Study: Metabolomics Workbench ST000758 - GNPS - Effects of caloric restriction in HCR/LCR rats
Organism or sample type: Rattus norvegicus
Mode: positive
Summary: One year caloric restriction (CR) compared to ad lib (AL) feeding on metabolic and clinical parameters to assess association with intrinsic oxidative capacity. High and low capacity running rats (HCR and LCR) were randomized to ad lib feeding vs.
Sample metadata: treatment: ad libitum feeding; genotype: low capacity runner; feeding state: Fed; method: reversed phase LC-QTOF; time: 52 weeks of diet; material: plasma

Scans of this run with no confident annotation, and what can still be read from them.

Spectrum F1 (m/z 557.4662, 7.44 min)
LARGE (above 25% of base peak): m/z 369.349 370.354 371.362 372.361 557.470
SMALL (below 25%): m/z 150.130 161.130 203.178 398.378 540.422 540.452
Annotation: Candidate ion formulas, none certain: C35H61N2O3+ 0.58. If right, neutral C35H60N2O3, [M+H]+. Under C35H61N2O3+: assigned ions: 398.378 C28H48N+, 371.362 C22H47N2O2+, 369.349 C22H45N2O2+, 161.130 C7H17N2O2+. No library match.

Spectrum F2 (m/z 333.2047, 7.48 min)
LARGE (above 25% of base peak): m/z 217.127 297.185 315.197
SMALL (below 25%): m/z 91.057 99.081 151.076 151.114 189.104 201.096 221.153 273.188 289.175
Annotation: Precursor loses H2O to 315.197, 2 H2O to 297.185. No confident formula. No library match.

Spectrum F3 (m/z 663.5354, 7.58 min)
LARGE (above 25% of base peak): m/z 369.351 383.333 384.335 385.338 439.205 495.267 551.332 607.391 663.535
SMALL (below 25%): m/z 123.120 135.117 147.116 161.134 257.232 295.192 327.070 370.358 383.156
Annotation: By mass alone: 161.134 C12H17+, 135.117 C10H15+. No confident formula. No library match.

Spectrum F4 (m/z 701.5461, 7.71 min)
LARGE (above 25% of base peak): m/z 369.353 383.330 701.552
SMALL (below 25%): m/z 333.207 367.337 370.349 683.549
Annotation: Tentative composition C47H73O4+. This ion alone may not settle the call.
Assigned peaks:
- 333.207 = C20H29O4+
- 367.337 = C27H43+
- 369.353 = C27H45+
- 383.330 = C27H43O+
- 701.552 = C47H73O4+ (precursor)

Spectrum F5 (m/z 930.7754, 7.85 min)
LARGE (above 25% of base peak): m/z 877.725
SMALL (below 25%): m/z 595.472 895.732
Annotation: Tentative composition C57H104NO8+.
Assigned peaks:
- 877.725 = C57H97O6+

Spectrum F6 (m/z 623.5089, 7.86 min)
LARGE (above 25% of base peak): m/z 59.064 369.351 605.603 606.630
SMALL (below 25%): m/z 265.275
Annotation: Tentative composition C40H67N2O3+. This ion alone may not settle the call.

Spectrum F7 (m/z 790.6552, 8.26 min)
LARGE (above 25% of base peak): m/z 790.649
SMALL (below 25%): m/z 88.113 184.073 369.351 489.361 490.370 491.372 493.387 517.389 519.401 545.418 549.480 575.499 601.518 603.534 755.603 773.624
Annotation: No confident formula. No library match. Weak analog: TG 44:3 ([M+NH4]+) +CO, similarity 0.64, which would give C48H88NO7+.

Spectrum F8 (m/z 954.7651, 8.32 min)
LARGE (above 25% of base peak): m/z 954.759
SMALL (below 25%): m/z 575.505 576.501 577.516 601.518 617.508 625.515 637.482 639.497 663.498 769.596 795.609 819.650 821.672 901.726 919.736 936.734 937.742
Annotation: Precursor loses NH3 to 937.742, H2O + NH3 to 919.736. No confident formula. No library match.

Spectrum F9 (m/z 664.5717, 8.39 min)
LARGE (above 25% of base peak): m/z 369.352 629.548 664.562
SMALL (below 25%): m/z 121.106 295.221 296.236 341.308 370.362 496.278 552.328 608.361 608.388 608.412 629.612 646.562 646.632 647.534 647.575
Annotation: Precursor loses H2O to 646.562. No confident formula. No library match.

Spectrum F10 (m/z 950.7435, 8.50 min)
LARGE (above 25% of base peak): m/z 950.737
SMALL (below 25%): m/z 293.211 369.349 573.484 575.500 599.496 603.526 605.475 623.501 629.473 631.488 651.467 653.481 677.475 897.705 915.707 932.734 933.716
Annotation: Precursor loses H2O to 932.734, H2O + NH3 to 915.707. No confident formula. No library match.

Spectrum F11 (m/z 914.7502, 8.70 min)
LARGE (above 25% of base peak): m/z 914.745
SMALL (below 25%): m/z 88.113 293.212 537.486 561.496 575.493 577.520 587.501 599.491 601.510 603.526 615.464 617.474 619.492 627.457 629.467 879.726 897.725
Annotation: Precursor loses NH3 to 897.725. By mass alone: 88.113 C5H14N+. No confident formula. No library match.

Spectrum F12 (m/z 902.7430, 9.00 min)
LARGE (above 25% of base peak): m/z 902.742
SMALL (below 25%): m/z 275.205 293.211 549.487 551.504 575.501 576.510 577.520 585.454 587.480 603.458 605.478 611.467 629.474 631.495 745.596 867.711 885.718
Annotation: Tentative composition C55H100NO8+.
Assigned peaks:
- 293.211 = C18H29O3+
- 549.487 = C35H65O4+
- 551.504 = C35H67O4+
- 575.501 = C37H67O4+
- 576.510 = C37H68O4+•
- 577.520 = C37H69O4+
- 585.454 = C37H61O5+
- 605.478 = C37H65O6+
- 631.495 = C39H67O6+
- 745.596 = C46H81O7+
- 867.711 = C55H95O7+
- 885.718 = C55H97O8+
- 902.742 = C55H100NO8+ (precursor)

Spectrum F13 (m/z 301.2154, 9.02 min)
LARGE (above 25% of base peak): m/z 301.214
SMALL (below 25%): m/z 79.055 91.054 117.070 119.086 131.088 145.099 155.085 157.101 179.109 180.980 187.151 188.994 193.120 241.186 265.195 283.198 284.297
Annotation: Precursor loses 2 H2O to 265.195. By mass alone: 157.101 C12H13+, 155.085 C12H11+, 119.086 C9H11+, 117.070 C9H9+, 91.054 C7H7+, 79.055 C6H7+. No confident formula. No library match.

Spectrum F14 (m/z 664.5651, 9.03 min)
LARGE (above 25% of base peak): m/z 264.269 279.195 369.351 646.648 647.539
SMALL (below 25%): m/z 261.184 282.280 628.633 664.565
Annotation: Composition C44H74NO3+; not identified further. Likely class: Steroids and steroid derivatives.
Assigned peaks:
- 261.184 = C17H25O2+
- 264.269 = C18H34N+
- 279.195 = C17H27O3+
- 282.280 = C18H36NO+
- 369.351 = C27H45+
- 647.539 = C44H71O3+
- 664.565 = C44H74NO3+ (precursor)

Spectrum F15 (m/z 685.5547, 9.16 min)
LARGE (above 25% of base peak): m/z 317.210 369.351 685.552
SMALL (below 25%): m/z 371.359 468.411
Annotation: [M+Na]+ of C45H74O3; a weak lead is CCCc1oc(CCCCCCCCC(=O)OC2CCC3(C)C(=CCC4C3CCC3(C)C(C(C)CCCC(C)C)CCC43)C2)c(C)c1C or something close to it. Likely class: Steroids and steroid derivatives. This ion alone may not settle the call.

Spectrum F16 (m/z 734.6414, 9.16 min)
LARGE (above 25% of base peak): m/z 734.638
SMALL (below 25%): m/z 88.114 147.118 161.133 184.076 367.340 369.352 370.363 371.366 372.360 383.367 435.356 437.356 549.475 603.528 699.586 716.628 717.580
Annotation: By mass alone: 161.133 C12H17+, 147.118 C11H15+. No confident formula. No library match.

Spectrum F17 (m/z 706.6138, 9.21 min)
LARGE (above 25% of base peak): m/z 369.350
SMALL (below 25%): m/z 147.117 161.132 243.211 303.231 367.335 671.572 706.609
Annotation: Composition C47H80NO3+; not identified further.

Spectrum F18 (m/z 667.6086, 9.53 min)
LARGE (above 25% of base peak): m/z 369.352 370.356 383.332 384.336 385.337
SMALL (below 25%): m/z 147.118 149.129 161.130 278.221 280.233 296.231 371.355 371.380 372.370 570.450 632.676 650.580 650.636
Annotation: By mass alone: 149.129 C6H17N2O2+, 147.118 C11H15+. No confident formula. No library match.

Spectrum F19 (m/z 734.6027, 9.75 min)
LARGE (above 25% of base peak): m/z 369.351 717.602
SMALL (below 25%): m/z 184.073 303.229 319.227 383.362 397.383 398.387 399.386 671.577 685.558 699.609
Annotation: Tentative composition C48H80NO4+.
Assigned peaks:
- 319.227 = C20H31O3+
- 369.351 = C27H45+
- 397.383 = C29H49+
- 399.386 = C25H51O3+
- 671.577 = C47H75O2+
- 685.558 = C47H73O3+
Structure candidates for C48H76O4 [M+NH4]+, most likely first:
- COC(=O)CCCC=CCC=CCC=CCC=CCCCCC(=O)OC1CCC2(C)C(=CCC3C2CCC2(C)C(C(C)CCCC(C)C)CCC32)C1 (in silico) (16%)
- not listed (84%)

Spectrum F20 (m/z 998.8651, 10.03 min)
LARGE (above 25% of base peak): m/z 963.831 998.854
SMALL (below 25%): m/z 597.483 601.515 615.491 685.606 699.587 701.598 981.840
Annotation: Precursor loses NH3 to 981.840, H2O + NH3 to 963.831. No confident formula. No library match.

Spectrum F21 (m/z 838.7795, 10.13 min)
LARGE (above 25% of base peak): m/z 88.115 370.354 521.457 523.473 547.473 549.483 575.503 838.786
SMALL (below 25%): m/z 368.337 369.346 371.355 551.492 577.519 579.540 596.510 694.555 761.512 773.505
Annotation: Tentative composition C52H104NO6+.

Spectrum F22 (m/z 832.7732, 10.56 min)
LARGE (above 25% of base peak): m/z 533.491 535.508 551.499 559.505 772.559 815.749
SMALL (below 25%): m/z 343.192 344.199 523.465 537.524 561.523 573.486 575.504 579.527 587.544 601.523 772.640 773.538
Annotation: Tentative composition C53H102NO5+.
Assigned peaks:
- 533.491 = C35H65O3+
- 535.508 = C35H67O3+
- 537.524 = C35H69O3+
- 561.523 = C37H69O3+
- 575.504 = C37H67O4+
- 587.544 = C39H71O3+
- 815.749 = C53H99O5+

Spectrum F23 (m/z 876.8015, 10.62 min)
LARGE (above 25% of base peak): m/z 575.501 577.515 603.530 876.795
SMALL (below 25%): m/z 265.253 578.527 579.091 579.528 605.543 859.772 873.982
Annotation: Composition C55H106NO6+; not identified further. This scan alone may not settle the call.

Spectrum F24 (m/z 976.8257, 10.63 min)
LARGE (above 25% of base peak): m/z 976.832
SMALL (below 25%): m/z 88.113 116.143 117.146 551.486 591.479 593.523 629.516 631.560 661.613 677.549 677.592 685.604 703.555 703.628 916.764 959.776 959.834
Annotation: Tentative composition C63H110NO6+. Likely class: Glycerolipids.
Assigned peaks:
- 551.486 = C38H63O2+
- 591.479 = C40H63O3+
- 629.516 = C40H69O5+
- 661.613 = C43H81O4+
- 677.549 = C45H73O4+
- 677.592 = C46H77O3+
- 685.604 = C44H79NO4+•
- 703.555 = C46H73NO4+•
- 959.834 = C63H109NO5+•
- 976.832 = C63H110NO6+ (precursor)

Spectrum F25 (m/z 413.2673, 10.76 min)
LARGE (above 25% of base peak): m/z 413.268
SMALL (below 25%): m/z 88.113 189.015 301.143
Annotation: Tentative composition C24H38NaO4+.
Assigned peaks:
- 189.015 = C8H6NaO4+
- 301.143 = C16H22NaO4+
- 413.268 = C24H38NaO4+ (precursor)
Structure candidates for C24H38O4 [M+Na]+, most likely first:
- Diisooctyl phthalate, CC(C)CCCCCOC(=O)c1ccccc1C(=O)OCCCCCC(C)C (30%)
- Dioctyl Phthalate, CCCCCCCCOC(=O)c1ccccc1C(=O)OCCCCCCCC (5%)
- not listed (65%)
